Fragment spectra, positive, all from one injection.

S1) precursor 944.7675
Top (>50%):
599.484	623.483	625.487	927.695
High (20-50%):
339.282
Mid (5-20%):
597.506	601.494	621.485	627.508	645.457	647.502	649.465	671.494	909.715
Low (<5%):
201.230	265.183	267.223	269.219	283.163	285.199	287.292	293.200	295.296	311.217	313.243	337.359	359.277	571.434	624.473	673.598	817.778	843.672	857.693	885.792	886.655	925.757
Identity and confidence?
Best ion formula, uncertain: C61H102NO6+. Retention 1587 s.

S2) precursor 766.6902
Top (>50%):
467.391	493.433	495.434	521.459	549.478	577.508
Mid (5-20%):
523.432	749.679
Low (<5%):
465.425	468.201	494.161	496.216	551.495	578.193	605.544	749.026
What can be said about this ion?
The ion is C47H92NO6+. Retention 1589 s.

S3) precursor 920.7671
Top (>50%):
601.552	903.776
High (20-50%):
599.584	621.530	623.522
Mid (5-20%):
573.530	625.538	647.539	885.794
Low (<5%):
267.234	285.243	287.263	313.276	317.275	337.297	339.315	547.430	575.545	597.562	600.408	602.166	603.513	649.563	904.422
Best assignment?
Best ion formula, uncertain: C59H102NO6+. Retention 1597 s.

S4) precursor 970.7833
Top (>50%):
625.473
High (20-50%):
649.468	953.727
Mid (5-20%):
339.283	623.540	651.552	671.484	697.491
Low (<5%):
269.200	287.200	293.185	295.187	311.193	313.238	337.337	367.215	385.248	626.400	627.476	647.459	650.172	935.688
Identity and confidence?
The ion is C63H104NO6+. Retention 1598 s.

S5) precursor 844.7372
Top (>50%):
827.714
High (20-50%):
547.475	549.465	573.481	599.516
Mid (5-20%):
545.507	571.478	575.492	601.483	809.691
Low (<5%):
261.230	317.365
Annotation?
Best ion formula, uncertain: C53H98NO6+. Retention 1600 s.

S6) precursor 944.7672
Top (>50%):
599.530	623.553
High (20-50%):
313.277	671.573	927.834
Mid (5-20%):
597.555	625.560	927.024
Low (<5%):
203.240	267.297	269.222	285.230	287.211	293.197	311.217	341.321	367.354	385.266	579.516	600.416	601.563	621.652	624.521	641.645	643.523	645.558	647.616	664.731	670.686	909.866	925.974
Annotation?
Best ion formula, uncertain: C61H102NO6+. Retention 1601 s.

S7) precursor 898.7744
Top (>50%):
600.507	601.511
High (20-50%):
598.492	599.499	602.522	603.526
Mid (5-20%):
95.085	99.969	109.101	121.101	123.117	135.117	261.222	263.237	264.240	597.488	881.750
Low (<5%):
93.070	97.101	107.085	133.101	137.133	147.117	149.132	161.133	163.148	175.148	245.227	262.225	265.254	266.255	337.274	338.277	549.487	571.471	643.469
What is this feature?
The ion is C57H102NO6+. What was isolated is the M+2 isotope of that ion. Retention 1602 s.

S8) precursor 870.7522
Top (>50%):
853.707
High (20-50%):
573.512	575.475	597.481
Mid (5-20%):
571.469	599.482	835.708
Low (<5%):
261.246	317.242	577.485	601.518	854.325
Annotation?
The ion is C55H100NO6+. This scan alone may not settle the call. Retention 1605 s.

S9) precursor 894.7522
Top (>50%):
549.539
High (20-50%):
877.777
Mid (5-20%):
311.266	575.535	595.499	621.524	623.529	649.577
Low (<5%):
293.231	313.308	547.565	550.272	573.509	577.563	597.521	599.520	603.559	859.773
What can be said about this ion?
C57H100NO6+; most likely C57H96O6 as [M+NH4]+. No structure assigned. Class: Glycerolipids. This scan alone may not settle the call. Retention 1605 s.
Annotated peaks: 649.577 = C41H77O5+; 621.524 = C42H69O3+; 549.539 = C40H69+

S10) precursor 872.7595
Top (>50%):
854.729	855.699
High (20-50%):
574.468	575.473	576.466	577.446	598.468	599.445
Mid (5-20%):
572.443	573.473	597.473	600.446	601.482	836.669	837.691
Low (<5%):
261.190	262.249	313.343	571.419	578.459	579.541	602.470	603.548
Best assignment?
Best ion formula, uncertain: C55H100NO6+. What was isolated is the M+2 isotope of that ion. Retention 1607 s.

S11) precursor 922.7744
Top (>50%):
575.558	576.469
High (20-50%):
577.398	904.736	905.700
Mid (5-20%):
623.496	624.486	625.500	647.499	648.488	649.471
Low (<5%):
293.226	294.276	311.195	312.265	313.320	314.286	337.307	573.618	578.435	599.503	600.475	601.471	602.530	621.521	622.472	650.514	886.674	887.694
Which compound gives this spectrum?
Best ion formula, uncertain: C59H102NO6+. What was isolated is the M+2 isotope of that ion. Retention 1608 s.

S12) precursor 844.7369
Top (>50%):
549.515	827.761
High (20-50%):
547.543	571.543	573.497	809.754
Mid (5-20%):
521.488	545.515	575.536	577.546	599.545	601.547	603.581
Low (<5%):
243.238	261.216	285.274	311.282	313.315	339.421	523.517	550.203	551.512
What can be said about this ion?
Best ion formula, uncertain: C53H98NO6+. Retention 1609 s.

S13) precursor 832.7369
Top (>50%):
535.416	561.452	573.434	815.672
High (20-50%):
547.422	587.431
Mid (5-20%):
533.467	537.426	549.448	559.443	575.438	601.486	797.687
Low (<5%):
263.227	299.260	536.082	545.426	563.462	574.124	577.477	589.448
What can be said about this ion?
Best ion formula, uncertain: C52H98NO6+. Much of the strong signal is not assigned to this ion. Retention 1609 s.

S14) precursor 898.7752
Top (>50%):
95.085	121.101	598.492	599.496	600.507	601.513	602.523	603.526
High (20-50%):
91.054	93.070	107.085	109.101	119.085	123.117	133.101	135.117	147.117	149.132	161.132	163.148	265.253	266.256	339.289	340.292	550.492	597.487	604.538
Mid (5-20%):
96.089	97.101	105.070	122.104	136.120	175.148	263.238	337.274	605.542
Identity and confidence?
The ion is C57H102NO6+. What was isolated is the M+2 isotope of that ion. Retention 1612 s.

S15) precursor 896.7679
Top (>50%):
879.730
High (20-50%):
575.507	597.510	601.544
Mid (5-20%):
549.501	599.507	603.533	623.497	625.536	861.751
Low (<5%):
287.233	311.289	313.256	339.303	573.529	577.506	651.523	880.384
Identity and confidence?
The ion is C57H102NO6+. Retention 1614 s.

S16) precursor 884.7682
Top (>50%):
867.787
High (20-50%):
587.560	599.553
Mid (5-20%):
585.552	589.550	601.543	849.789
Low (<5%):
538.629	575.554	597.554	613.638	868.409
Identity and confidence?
Best ion formula, uncertain: C56H102NO6+. Retention 1615 s.

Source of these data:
Sample origin: Homo sapiens
Preparation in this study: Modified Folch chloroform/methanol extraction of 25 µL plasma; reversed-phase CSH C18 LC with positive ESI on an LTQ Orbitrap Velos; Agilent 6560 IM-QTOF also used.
Material: plasma
Method: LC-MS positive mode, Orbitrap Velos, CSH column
Extract: modified Folch chloroform/methanol
Title: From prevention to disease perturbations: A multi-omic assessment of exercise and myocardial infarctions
